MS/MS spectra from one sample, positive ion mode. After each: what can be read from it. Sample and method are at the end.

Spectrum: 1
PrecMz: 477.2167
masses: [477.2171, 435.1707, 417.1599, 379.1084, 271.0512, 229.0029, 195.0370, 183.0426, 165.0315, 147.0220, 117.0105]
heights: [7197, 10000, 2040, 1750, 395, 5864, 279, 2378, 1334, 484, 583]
label: ["precursor", "C19H33O7P2+ (loss of C3H6)", "C19H31O6P2+ (loss of C3H8O)", "C15H25O7P2+ (loss of C7H14)", null, "C5H11O6P2+", null, null, "C5H10O4P+", "C5H8O3P+", null]
Call: Ion formula probably C22H39O7P2+. Class: Benzene and substituted derivatives. Confidence 0.74. Observed at 245 s.

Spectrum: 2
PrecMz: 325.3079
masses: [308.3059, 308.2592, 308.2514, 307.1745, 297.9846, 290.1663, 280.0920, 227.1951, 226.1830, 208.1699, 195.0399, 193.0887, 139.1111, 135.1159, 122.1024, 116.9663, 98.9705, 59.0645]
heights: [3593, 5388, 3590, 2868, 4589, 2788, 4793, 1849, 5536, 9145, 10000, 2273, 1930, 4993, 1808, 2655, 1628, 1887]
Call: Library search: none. No confident formula. Observed at 249 s.

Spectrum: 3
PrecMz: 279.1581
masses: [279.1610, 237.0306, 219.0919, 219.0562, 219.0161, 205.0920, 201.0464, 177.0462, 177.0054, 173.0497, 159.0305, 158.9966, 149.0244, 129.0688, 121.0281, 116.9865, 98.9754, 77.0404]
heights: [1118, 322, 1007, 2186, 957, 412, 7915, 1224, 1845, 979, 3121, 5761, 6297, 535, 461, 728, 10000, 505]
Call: Ion formula probably C16H23O4+. Possibly formed in the source. Some main peaks are unassigned, so the spectrum may be mixed. Observed at 251 s.

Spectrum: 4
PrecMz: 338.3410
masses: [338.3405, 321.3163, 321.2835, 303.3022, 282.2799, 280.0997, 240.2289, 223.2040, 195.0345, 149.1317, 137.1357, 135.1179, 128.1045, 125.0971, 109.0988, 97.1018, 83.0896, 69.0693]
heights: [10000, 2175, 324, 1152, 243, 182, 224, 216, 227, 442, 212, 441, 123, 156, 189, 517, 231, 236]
label: ["precursor", "C22H41O+ (loss of NH3)", null, null, "C18H36NO+ (loss of C4H8)", null, null, null, null, "C11H17+", null, "C10H15+", null, "C8H13O+", null, "C7H13+", null, "C5H9+"]
Call: Ion C22H44NO+, likely [M+H]+ of C22H43NO; structure open. Confidence 0.96. Observed at 251 s.

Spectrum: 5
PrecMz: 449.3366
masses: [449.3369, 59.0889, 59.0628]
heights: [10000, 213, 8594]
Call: Ion formula probably C26H45N2O4+. This ion alone may not settle the call. Observed at 252 s.

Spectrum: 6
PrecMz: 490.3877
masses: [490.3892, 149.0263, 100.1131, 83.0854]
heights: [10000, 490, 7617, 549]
label: ["precursor", null, "C6H14N+", "C6H11+"]
Call: Ion formula probably C30H52NO4+. Confidence 0.87. Observed at 252 s.

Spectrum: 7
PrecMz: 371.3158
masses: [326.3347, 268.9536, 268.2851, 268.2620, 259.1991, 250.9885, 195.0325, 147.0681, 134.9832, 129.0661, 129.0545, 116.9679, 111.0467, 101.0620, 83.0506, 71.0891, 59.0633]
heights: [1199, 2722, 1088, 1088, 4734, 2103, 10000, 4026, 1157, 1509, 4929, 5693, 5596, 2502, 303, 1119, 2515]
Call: Ion formula probably C22H43O4+. A better scan would help confirm this. Some main peaks are unassigned, so the spectrum may be mixed. Observed at 258 s.

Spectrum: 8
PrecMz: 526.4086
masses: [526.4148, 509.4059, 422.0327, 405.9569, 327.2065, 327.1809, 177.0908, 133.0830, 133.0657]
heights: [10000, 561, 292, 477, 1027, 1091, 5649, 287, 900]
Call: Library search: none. Tentative formulas, best first: C30H56NO6+ 0.63. Assuming C30H56NO6+: main product ions: 327.1809 C17H27O6+, 177.0908 C11H13O2+, 133.0657 C9H9O+. Observed at 259 s.

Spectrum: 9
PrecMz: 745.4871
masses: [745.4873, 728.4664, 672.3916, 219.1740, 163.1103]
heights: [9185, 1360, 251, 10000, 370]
label: ["precursor", "C44H62N3O6+ (loss of NH3)", null, "C15H23O+", null]
Call: Tentatively CC(C)(C)c1cc(Cn2c(=O)n(Cc3cc(C(C)(C)C)c(O)c(C(C)(C)C)c3)c(=O)n(Cc3cc(C(C)(C)C)c(O)c(C(C)(C)C)c3)c2=O)ccc1O (C44H61N3O6, [M+NH4]+). Class: Benzene and substituted derivatives. Confidence 0.67. Observed at 260 s.
Possible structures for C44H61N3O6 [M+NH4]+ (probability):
CC(C)(C)c1cc(Cn2c(=O)n(Cc3cc(C(C)(C)C)c(O)c(C(C)(C)C)c3)c(=O)n(Cc3cc(C(C)(C)C)c(O)c(C(C)(C)C)c3)c2=O)ccc1O, p=67%
something else, p=33%

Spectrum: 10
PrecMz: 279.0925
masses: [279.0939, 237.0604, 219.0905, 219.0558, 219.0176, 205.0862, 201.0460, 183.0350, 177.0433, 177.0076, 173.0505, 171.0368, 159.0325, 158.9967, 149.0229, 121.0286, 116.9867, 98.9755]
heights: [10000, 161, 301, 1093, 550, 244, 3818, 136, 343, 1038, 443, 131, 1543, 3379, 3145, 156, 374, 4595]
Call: The ion is C18H16OP+. Some main peaks are unassigned, so the spectrum may be mixed. Observed at 273 s.

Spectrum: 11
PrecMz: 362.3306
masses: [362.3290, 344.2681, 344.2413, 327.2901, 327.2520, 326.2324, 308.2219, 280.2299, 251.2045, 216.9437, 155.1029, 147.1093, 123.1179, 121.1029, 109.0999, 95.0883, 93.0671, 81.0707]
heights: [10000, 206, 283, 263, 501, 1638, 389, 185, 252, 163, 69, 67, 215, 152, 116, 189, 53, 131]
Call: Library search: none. No confident formula. Low-mass fragments fit 123.1179 C9H15+, 81.0707 C6H9+. Observed at 275 s.

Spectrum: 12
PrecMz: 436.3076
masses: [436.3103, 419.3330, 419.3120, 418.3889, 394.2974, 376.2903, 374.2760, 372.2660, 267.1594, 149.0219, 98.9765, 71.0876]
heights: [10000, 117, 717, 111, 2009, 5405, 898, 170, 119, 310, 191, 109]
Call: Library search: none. Tentative formulas, best first: C22H46NO5S+ 0.43. Mass differences fit C2H2O to 394.2974, C2H4O2 to 376.2903. Observed at 275 s.

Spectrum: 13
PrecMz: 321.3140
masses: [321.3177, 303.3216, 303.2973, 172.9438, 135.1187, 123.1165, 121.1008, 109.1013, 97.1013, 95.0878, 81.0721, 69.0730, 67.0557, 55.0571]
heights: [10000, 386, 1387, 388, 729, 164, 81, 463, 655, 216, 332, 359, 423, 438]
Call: The ion is C22H41O+. A better scan would help confirm this. Observed at 277 s.

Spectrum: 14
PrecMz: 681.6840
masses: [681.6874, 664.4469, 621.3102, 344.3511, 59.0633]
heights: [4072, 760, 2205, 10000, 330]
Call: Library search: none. Tentative formulas, best first: C43H89N2O3+ 0.44. Observed at 279 s.

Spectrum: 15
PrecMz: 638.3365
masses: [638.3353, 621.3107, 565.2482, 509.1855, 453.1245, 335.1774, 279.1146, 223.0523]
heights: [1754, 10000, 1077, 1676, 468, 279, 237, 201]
label: ["precursor", "C33H51O7P2+ (loss of NH3)", "C29H43O7P2+ (loss of C4H11N)", "C25H35O7P2+", "C21H27O7P2+", null, null, null]
Call: Ion formula probably C33H54NO7P2+. Confidence 0.59. Observed at 283 s.
Possible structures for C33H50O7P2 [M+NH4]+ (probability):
CC(C)(C)c1ccc(OP2OCC3(CO2)COP(=O)(Oc2ccc(C(C)(C)C)cc2C(C)(C)C)OC3)c(C(C)(C)C)c1, p=39%
something else, p=61%

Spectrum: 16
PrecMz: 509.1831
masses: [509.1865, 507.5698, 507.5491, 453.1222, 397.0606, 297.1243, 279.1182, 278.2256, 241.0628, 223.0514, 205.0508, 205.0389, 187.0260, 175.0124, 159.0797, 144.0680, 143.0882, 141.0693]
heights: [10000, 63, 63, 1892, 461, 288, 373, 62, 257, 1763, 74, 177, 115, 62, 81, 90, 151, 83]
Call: Reads as metal adduct ion. Confidence 0.66. Observed at 290 s.

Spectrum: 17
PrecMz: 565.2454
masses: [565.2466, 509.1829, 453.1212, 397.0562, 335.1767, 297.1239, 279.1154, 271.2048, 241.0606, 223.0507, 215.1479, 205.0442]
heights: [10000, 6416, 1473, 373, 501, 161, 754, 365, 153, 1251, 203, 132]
label: ["precursor", "C25H35O7P2+ (loss of C4H8)", "C21H27O7P2+", null, null, null, "C15H20O3P+", "C19H27O+", null, "C4H17O6P2+", null, null]
Call: Ion formula probably C29H43O7P2+. Confidence 0.58. Observed at 290 s.

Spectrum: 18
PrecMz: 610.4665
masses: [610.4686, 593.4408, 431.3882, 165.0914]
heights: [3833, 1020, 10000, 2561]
label: ["precursor", "C35H61O7+ (loss of NH3)", "C29H51O2+", "C10H13O2+"]
Call: [M+NH4]+ of C35H60O7; a weak lead is Cc1c(C)c2c(c(C)c1OC1OC(CO)C(O)C(O)C1O)CCC(C)(CCCC(C)CCCC(C)CCCC(C)C)O2 or something close to it. Class: Prenol lipids. Confidence 0.68. Observed at 302 s.
Possible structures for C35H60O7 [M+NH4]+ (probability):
Cc1c(C)c2c(c(C)c1OC1OC(CO)C(O)C(O)C1O)CCC(C)(CCCC(C)CCCC(C)CCCC(C)C)O2, p=68%
Cc1c(C)c2c(c(C)c1OC1OC(C(O)CO)C(O)C1O)CCC(C)(CCCC(C)CCCC(C)CCCC(C)C)O2, p=5%
something else, p=27%

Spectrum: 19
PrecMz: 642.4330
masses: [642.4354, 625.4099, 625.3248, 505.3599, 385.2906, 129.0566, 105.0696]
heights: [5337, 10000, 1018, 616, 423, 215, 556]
label: ["precursor", "C38H57O7+ (loss of NH3)", null, null, null, null, "C8H9+"]
Call: Ion formula probably C38H60NO7+. Confidence 0.51. Observed at 303 s.
Possible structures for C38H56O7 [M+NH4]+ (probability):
CCCCCCCCCCCCCCCC(=O)OCC(O)C1OC(c2ccc(C)cc2)OC2COC(c3ccc(C)cc3)OC21 (in silico), p=10%
something else, p=90%

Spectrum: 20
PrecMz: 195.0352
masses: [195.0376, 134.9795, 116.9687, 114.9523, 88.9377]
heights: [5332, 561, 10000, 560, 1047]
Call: Reads as inorganic or metal-containing ion. Confidence 0.80. Observed at 308 s.

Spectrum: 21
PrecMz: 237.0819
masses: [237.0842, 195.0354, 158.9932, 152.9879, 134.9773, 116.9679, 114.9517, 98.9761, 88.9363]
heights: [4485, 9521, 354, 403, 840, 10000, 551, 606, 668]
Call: Reads as calcium adduct ion (CaC8H21O3S+). Confidence 0.93. Observed at 308 s.

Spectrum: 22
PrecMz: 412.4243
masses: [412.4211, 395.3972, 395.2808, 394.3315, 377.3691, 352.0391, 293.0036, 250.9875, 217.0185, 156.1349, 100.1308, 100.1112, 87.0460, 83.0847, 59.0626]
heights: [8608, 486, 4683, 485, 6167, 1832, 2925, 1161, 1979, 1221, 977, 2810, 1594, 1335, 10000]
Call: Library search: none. No confident formula. Low-mass fragments fit 100.1112 C6H14N+, 83.0847 C6H11+. Observed at 309 s.

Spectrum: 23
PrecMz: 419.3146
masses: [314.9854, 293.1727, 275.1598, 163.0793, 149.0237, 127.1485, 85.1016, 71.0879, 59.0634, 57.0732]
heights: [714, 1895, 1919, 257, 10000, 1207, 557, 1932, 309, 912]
label: [null, null, null, null, "C8H5O3+", "C9H19+", "C6H13+", null, null, null]
Call: [M+H]+ of C26H42O4; a weak lead is Diisononyl phthalate, CC(C)CCCCCCOC(=O)c1ccccc1C(=O)OCCCCCCC(C)C or something close to it. This spectrum alone may not be enough to confirm it. Confidence 0.54. Observed at 309 s.
Possible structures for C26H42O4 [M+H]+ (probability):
Diisononyl phthalate, CC(C)CCCCCCOC(=O)c1ccccc1C(=O)OCCCCCCC(C)C, p=34%
Bis(3,5,5-trimethylhexyl) phthalate, CC(CCOC(=O)c1ccccc1C(=O)OCCC(C)CC(C)(C)C)CC(C)(C)C, p=4%
something else, p=62%

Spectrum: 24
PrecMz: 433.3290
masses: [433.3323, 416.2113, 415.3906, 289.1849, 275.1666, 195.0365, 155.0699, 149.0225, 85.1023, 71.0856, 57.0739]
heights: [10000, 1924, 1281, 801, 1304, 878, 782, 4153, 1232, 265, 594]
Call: The ion is C27H45O4+. A better scan would help confirm this. Observed at 309 s.

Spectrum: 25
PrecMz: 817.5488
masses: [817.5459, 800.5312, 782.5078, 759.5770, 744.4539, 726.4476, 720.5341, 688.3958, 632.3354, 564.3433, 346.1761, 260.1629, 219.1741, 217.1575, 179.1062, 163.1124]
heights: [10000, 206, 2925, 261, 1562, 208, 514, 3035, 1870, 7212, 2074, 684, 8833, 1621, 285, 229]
label: ["precursor", null, "C48H68N3O6+ (loss of H2O + NH3)", null, null, null, "C44H70N3O5+ (loss of C4H3NO2)", "C40H54N3O7+", "C36H46N3O7+", "C33H46N3O5+", "C18H24N3O4+", null, "C15H23O+", "C13H19N3+•", null, null]
Call: Ion C48H73N4O7+, likely [M+NH4]+ of C48H69N3O7; structure open. Class: Benzene and substituted derivatives. Confidence 0.74. Observed at 323 s.
Possible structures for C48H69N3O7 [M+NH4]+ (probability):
CC(C)(C)c1cc(Cn2c(=O)n(Cc3cc(C(C)(C)C)c(O)c(C(C)(C)C)c3)c(=O)n(C(O)c3cc(C(C)(C)C)c(O)c(C(C)(C)C)c3)c2=O)cc(C(C)(C)C)c1O (in silico), p=12%
CC(C)(C)c1cc(Cn2c(=O)n(Cc3cc(C(C)(C)C)c(O)c(C(C)(C)C)c3)c(=O)n(Cc3cc(C(C)(C)C)c(O)c(C(C)(C)CO)c3)c2=O)cc(C(C)(C)C)c1O (in silico), p=4%
something else, p=84%

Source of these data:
Species: Homo sapiens
Method: positive mode
Time: 3 months
Treatment: aromatase inhibitor therapy
Clinical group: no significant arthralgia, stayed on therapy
Material: serum
Dataset: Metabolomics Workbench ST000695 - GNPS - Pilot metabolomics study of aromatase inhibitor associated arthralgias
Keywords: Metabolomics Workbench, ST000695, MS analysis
